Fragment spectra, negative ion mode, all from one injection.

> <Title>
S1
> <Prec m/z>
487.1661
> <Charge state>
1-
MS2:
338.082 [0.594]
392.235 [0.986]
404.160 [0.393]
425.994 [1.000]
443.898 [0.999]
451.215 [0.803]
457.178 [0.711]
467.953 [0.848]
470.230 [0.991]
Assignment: Ion formula probably C18H31O15-. A better scan would help confirm this. Much of the strong signal is not assigned to this ion. Observed at 22.4 min. CE 35.

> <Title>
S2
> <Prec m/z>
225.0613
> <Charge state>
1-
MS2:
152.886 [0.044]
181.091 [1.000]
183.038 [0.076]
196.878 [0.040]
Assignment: Ion formula C7H13O8-; adduct and structure open. A better scan would help confirm this. Much of the strong signal is not assigned to this ion. Observed at 22.8 min. CE 35.

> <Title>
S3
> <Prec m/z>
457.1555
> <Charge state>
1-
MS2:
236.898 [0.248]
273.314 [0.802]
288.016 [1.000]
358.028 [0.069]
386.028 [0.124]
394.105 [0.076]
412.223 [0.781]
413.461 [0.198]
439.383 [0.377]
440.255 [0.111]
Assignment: Ion formula probably C17H29O14-. Another ion of the same compound would help confirm this. Much of the strong signal is not assigned to this ion. Observed at 23.0 min. CE 35.

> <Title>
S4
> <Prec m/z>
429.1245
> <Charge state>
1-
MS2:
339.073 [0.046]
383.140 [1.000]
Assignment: Ion formula probably C15H25O14-. A better scan would help confirm this. Much of the strong signal is not assigned to this ion. Observed at 23.6 min. CE 35.

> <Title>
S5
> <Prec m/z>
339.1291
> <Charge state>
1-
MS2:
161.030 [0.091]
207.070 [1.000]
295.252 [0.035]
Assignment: Ion formula C13H23O10-; adduct and structure open. A better scan would help confirm this. Much of the strong signal is not assigned to this ion. Observed at 23.4 min. CE 35.

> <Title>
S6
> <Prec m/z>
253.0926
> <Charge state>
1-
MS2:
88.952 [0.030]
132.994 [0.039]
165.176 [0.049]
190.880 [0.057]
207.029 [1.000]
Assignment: Ion formula probably C9H17O8-. A better scan would help confirm this. Much of the strong signal is not assigned to this ion. Observed at 22.7 min. CE 35.

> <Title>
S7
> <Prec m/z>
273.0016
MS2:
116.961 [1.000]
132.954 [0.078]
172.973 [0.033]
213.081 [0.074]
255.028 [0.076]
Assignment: Reads as inorganic or metal-containing ion. Observed at 22.7 min. CE 35.

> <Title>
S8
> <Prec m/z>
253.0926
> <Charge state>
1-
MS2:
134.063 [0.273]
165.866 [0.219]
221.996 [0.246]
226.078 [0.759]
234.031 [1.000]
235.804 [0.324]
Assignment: Ion formula probably C9H17O8-. A better scan would help confirm this. Much of the strong signal is not assigned to this ion. Observed at 22.8 min. CE 35.

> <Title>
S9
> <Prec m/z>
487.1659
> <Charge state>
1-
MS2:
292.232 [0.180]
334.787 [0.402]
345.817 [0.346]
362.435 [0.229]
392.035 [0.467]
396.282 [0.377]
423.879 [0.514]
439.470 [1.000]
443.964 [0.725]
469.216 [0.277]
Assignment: Ion formula probably C18H31O15-. A better scan would help confirm this. Much of the strong signal is not assigned to this ion. Observed at 22.4 min. CE 35.

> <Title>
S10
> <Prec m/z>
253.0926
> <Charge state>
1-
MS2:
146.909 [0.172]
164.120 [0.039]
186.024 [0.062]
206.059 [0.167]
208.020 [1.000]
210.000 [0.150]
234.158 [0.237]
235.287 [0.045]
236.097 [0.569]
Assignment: Ion formula probably C9H17O8-. Much of the strong signal is not assigned to this ion. Observed at 23.4 min. CE 35.

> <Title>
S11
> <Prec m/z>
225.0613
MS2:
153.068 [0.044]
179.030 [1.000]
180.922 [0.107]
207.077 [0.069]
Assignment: Ion formula probably C7H13O8-. A better scan would help confirm this. Much of the strong signal is not assigned to this ion. Observed at 22.3 min. CE 35.

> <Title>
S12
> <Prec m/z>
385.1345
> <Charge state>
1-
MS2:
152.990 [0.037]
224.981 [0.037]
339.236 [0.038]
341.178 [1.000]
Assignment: Ion formula C14H25O12-; adduct and structure open. Another ion of the same compound would help confirm this. Much of the strong signal is not assigned to this ion. Observed at 22.3 min. CE 35.

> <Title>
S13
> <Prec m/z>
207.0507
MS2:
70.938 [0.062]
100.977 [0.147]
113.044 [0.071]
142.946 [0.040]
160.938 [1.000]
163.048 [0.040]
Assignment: Ion formula probably C7H11O7-. A better scan would help confirm this. Much of the strong signal is not assigned to this ion. The spectrum may be mixed. Observed at 22.5 min. CE 35.

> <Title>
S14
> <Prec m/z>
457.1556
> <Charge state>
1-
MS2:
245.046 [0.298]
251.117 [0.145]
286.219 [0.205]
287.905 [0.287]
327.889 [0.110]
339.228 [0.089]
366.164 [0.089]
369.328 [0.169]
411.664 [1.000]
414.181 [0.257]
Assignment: Ion formula probably C17H29O14-. Another ion of the same compound would help confirm this. Much of the strong signal is not assigned to this ion. Observed at 23.0 min. CE 35.

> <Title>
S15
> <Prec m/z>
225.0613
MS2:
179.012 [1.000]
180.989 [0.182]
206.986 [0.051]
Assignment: Ion formula probably C7H13O8-. A better scan would help confirm this. Much of the strong signal is not assigned to this ion. Observed at 22.4 min. CE 35.

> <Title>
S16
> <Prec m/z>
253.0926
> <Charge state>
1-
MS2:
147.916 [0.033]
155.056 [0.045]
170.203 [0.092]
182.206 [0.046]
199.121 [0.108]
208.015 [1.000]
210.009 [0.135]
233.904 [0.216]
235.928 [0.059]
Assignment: Ion formula probably C9H17O8-. Much of the strong signal is not assigned to this ion. Observed at 23.4 min. CE 35.

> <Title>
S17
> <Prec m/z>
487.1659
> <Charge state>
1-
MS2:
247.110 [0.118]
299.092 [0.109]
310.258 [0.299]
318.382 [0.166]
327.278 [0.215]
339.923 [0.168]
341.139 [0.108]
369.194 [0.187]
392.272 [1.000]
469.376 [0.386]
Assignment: Ion formula probably C18H31O15-. A better scan would help confirm this. Much of the strong signal is not assigned to this ion. Observed at 22.3 min. CE 35.

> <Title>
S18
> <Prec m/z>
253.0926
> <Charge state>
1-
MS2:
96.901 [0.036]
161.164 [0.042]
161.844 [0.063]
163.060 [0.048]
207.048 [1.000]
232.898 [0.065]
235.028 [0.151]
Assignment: Ion formula probably C9H17O8-. Much of the strong signal is not assigned to this ion. Observed at 23.2 min. CE 35.

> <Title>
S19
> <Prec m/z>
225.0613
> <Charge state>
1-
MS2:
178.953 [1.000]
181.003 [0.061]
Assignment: Ion formula probably C7H13O8-. A better scan would help confirm this. Much of the strong signal is not assigned to this ion. Observed at 23.8 min. CE 35.

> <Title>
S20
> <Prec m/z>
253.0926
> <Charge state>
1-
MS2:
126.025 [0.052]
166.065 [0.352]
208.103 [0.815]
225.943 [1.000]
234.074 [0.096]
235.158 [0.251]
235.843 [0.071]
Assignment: Ion formula probably C9H17O8-. A better scan would help confirm this. Much of the strong signal is not assigned to this ion. Observed at 22.7 min. CE 35.

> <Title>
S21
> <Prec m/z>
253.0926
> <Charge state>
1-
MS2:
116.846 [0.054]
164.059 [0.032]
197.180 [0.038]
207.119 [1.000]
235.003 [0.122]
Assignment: Ion formula probably C9H17O8-. A better scan would help confirm this. Much of the strong signal is not assigned to this ion. Observed at 22.7 min. CE 35.

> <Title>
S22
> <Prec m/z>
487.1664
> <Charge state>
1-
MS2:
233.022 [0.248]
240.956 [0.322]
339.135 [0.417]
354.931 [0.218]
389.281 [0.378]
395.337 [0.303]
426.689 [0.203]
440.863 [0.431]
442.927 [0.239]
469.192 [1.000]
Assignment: Ion formula probably C18H31O15-. Much of the strong signal is not assigned to this ion. Observed at 23.3 min. CE 35.

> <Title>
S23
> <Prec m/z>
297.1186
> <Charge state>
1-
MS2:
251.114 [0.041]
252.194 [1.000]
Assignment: Ion formula C11H21O9-; adduct and structure open. A better scan would help confirm this. Much of the strong signal is not assigned to this ion. Observed at 23.2 min. CE 35.

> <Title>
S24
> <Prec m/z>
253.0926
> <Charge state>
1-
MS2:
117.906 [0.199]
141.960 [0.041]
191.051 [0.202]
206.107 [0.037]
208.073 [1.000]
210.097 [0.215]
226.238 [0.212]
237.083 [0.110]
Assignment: Ion formula probably C9H17O8-. Much of the strong signal is not assigned to this ion. Observed at 22.7 min. CE 35.

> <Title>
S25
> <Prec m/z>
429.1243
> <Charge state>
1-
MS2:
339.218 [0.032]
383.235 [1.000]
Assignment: Ion formula probably C15H25O14-. A better scan would help confirm this. Much of the strong signal is not assigned to this ion. Observed at 23.5 min. CE 35.

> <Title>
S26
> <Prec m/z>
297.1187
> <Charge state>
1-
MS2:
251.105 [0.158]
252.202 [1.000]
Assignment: Ion formula C11H21O9-; adduct and structure open. A better scan would help confirm this. Much of the strong signal is not assigned to this ion. Observed at 23.1 min. CE 35.

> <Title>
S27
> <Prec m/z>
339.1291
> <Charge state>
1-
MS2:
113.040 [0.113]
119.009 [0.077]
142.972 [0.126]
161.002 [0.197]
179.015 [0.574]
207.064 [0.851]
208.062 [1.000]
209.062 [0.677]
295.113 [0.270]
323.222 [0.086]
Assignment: Ion formula C13H23O10-; adduct and structure open. A better scan would help confirm this. Much of the strong signal is not assigned to this ion. Observed at 22.5 min. CE 35.

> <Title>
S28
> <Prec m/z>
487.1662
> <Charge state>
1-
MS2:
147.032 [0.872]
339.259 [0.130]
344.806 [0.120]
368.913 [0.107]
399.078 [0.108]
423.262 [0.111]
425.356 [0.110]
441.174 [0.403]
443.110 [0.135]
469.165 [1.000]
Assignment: Ion formula probably C18H31O15-. A better scan would help confirm this. Much of the strong signal is not assigned to this ion. Observed at 22.6 min. CE 35.

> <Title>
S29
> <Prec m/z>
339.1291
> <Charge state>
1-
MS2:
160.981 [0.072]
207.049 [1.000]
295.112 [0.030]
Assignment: Ion formula C13H23O10-; adduct and structure open. A better scan would help confirm this. Observed at 23.3 min. CE 35.

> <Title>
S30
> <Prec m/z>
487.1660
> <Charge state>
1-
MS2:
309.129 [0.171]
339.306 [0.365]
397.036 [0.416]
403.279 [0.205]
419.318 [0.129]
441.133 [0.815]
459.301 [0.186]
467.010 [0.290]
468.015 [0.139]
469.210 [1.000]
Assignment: Ion formula probably C18H31O15-. A better scan would help confirm this. Much of the strong signal is not assigned to this ion. Observed at 23.5 min. CE 35.

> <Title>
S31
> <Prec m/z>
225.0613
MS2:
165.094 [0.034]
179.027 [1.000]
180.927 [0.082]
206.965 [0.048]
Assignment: Ion formula C7H13O8-; adduct and structure open. A better scan would help confirm this. Much of the strong signal is not assigned to this ion. The spectrum may be mixed. Observed at 22.9 min. CE 35.

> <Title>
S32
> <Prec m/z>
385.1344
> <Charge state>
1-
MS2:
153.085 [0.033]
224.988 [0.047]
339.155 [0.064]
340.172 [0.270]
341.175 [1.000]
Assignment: Ion formula C14H25O12-; adduct and structure open. Another ion of the same compound would help confirm this. Much of the strong signal is not assigned to this ion. Observed at 22.3 min. CE 35.

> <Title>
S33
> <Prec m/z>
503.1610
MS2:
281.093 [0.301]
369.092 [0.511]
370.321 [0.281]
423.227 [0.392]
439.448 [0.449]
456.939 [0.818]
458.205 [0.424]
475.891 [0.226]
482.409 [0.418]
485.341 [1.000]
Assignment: Ion formula probably C18H31O16-. Much of the strong signal is not assigned to this ion. The spectrum may be mixed. Observed at 23.7 min. CE 35.

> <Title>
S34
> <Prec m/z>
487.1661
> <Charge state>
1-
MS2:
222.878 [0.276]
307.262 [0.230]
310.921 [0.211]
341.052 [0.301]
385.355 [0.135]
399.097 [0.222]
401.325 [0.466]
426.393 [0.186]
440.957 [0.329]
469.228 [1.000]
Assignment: Ion formula probably C18H31O15-. A better scan would help confirm this. Much of the strong signal is not assigned to this ion. Observed at 22.7 min. CE 35.

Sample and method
Listed for the study as a whole: Petroselinum crispum, blank sample
MS platform: LTQ-FT (Thermo Fisher Scientific)
Sample: cultivar: Paramount; tissue: shoot; organism: Petroselinum crispum; treatment: cultivation shelf grown, 15N labeled
Project: LC-MS analysis of parsley
